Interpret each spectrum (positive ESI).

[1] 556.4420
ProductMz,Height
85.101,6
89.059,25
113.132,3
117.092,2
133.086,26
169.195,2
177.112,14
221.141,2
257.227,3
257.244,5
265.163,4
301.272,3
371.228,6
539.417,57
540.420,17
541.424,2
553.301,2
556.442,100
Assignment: Tentatively Octaethylene glycol monododecyl ether, CCCCCCCCCCCCOCCOCCOCCOCCOCCOCCOCCOCCO or a related isomer (C28H58O9, [M+NH4]+). Class: Organooxygen compounds. Elutes at 6.7 min.
Candidates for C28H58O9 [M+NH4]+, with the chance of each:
- 63% Octaethylene glycol monododecyl ether, CCCCCCCCCCCCOCCOCCOCCOCCOCCOCCOCCOCCO
- 37% something else
Annotated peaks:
- m/z 556.442 C28H62NO9+ precursor
- m/z 539.417 C28H59O9+
- m/z 371.228 C16H35O9+
- m/z 113.132 C8H17+
- m/z 89.059 C4H9O2+
- m/z 85.101 C6H13+

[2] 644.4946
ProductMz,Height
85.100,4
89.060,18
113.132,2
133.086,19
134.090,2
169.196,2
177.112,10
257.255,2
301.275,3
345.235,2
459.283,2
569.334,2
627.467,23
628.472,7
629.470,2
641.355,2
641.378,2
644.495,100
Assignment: Tentatively CCCCCCCCCCCCOCCOCCOCCOCCOCCOCCOCCOCCOCCOCCO or a related isomer (C32H66O11, [M+NH4]+). Class: Organooxygen compounds. Elutes at 6.7 min.
Candidates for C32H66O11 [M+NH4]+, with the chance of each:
- 50% CCCCCCCCCCCCOCCOCCOCCOCCOCCOCCOCCOCCOCCOCCO
- 50% something else
Annotated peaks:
- m/z 644.495 C32H70NO11+ precursor
- m/z 627.467 C32H67O11+
- m/z 113.132 C8H17+
- m/z 89.060 C4H9O2+
- m/z 85.100 C6H13+

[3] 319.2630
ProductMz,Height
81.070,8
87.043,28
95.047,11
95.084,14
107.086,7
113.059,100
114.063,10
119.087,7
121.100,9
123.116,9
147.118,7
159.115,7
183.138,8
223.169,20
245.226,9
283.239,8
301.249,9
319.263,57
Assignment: Composition C21H35O2+; not identified further. This scan alone may not settle the call. Elutes at 6.7 min.
Candidates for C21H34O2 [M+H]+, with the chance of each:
- 22% 3alpha-hydroxy-5alpha-pregnan-20-one, CC(=O)C1CCC2C3CCC4CC(O)CCC4(C)C3CCC12C
- 13% 5alpha-pregnan-20beta-ol-3-one, CC(O)C1CCC2C3CCC4CC(=O)CCC4(C)C3CCC12C
- 11% CC1CC(=O)CC2CCC3C(CCC4(C)C3CCC4(C)O)C12C
- 3% CCC1(O)CCC2C3CCC4CC(=O)CCC4(C)C3CCC21C
- 51% something else
Annotated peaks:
- m/z 319.263 C21H35O2+ precursor
- m/z 245.226 C18H29+
- m/z 223.169 C14H23O2+
- m/z 183.138 C11H19O2+
- m/z 121.100 C9H13+
- m/z 113.059 C6H9O2+
- m/z 107.086 C8H11+
- m/z 87.043 C4H7O2+
- m/z 81.070 C6H9+

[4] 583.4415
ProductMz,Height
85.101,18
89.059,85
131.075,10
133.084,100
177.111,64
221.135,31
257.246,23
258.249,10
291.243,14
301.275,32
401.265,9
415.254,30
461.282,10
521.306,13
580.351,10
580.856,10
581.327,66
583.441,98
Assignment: Composition C30H63O10+; not identified further. This ion alone may not settle the call. Elutes at 6.7 min.

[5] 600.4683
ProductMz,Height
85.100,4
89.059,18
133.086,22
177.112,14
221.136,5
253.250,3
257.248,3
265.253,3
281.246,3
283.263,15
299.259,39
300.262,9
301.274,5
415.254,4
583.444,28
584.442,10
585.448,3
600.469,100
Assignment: [M+NH4]+ of C30H62O10; probably Polidocanol, CCCCCCCCCCCCOCCOCCOCCOCCOCCOCCOCCOCCOCCO or a near isomer. Elutes at 6.7 min.
Candidates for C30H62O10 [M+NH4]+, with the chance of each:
- 71% Polidocanol, CCCCCCCCCCCCOCCOCCOCCOCCOCCOCCOCCOCCOCCO
- 29% something else
Annotated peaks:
- m/z 600.469 C30H66NO10+ precursor
- m/z 415.254 C18H39O10+
- m/z 301.274 C18H37O3+
- m/z 299.259 C18H35O3+
- m/z 283.263 C18H35O2+
- m/z 281.246 C18H33O2+
- m/z 265.253 C18H33O+
- m/z 89.059 C4H9O2+

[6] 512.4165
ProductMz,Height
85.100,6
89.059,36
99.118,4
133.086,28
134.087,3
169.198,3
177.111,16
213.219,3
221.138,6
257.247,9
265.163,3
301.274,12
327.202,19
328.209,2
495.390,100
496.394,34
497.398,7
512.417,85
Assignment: Tentatively Dodecylheptaglycol, CCCCCCCCCCCCOCCOCCOCCOCCOCCOCCOCCO or a related isomer (C26H54O8, [M+NH4]+). Class: Organooxygen compounds. Elutes at 6.7 min.
Candidates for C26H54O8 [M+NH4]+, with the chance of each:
- 69% Dodecylheptaglycol, CCCCCCCCCCCCOCCOCCOCCOCCOCCOCCOCCO
- 31% something else
Annotated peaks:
- m/z 512.417 C26H58NO8+ precursor
- m/z 495.390 C26H55O8+
- m/z 327.202 C14H31O8+
- m/z 257.247 C16H33O2+
- m/z 221.138 C10H21O5+
- m/z 89.059 C4H9O2+
- m/z 85.100 C6H13+

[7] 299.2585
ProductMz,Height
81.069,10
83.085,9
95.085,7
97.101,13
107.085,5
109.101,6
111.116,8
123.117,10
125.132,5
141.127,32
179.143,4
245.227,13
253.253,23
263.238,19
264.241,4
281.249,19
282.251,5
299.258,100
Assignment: Likely formula C18H34O3 ([M+H]+, ion C18H35O3+). Elutes at 6.7 min.
Candidates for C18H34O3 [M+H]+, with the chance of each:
- 26% 10-Oxooctadecanoic acid, CCCCCCCCC(=O)CCCCCCCCC(=O)O
- 5% FA 18:1+1O, CCCCCCCCC1OC1CCCCCCCC(=O)O
- 69% something else
Annotated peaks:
- m/z 299.258 C18H35O3+ precursor
- m/z 253.253 C17H33O+
- m/z 245.227 C18H29+
- m/z 141.127 C9H17O+
- m/z 125.132 C9H17+
- m/z 123.117 C9H15+
- m/z 111.116 C8H15+
- m/z 109.101 C8H13+
- m/z 107.085 C8H11+
- m/z 97.101 C7H13+
- m/z 95.085 C7H11+
- m/z 83.085 C6H11+
- m/z 81.069 C6H9+

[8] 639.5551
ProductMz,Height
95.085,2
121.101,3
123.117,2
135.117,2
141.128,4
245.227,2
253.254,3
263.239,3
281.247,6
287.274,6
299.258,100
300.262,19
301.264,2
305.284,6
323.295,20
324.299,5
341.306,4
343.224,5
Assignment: Tentative composition C39H75O6+. Elutes at 6.7 min.
Annotated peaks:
- m/z 323.295 C21H39O2+
- m/z 305.284 C21H37O+
- m/z 299.258 C18H35O3+
- m/z 281.247 C18H33O2+
- m/z 141.128 C9H17O+

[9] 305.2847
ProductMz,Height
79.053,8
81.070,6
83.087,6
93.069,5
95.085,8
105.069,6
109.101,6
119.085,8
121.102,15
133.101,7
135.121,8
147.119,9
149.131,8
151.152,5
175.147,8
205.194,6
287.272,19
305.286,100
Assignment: By mass alone: 109.101 C8H13+, 95.085 C7H11+, 93.069 C7H9+, 81.070 C6H9+. Elutes at 6.7 min.

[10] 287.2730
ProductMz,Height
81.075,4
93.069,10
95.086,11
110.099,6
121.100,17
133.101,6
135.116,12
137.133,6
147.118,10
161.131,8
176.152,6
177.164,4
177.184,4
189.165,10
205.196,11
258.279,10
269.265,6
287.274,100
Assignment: Tentative composition C21H35+. Elutes at 6.7 min.

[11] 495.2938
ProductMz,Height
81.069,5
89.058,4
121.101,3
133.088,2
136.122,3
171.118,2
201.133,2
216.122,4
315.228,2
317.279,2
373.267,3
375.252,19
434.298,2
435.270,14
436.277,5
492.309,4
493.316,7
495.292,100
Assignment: Tentative composition C25H44NaO8+. This scan alone may not settle the call. Elutes at 6.8 min.

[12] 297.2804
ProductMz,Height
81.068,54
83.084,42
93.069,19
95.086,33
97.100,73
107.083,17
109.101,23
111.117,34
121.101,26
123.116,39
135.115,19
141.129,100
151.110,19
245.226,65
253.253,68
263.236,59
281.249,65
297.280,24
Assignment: By mass alone: 111.117 C8H15+, 109.101 C8H13+, 95.086 C7H11+, 93.069 C7H9+. Elutes at 6.8 min.

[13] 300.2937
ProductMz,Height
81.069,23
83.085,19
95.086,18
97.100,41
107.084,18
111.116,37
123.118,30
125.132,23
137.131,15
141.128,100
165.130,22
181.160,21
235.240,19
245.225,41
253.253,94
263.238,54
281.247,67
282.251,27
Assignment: By mass alone: 95.086 C7H11+, 83.085 C6H11+, 81.069 C6H9+. Elutes at 6.8 min.

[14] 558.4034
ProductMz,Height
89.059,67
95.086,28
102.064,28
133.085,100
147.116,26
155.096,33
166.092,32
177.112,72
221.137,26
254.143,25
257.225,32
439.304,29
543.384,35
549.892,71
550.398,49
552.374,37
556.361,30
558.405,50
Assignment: By mass alone: 147.116 C11H15+, 95.086 C7H11+, 89.059 C4H9O2+. Elutes at 6.8 min.

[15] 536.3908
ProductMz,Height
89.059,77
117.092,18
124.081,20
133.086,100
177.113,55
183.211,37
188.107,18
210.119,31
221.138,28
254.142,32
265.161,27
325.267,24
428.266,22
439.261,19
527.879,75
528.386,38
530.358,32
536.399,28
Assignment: By mass alone: 89.059 C4H9O2+. Elutes at 6.8 min.

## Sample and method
Organism: Homo sapiens
Instrument: maXis
Study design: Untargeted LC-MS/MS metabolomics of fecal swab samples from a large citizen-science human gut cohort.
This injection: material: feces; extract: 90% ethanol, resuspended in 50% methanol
Title: AmericanGut3K dataset
Keywords: Fecal
Accession: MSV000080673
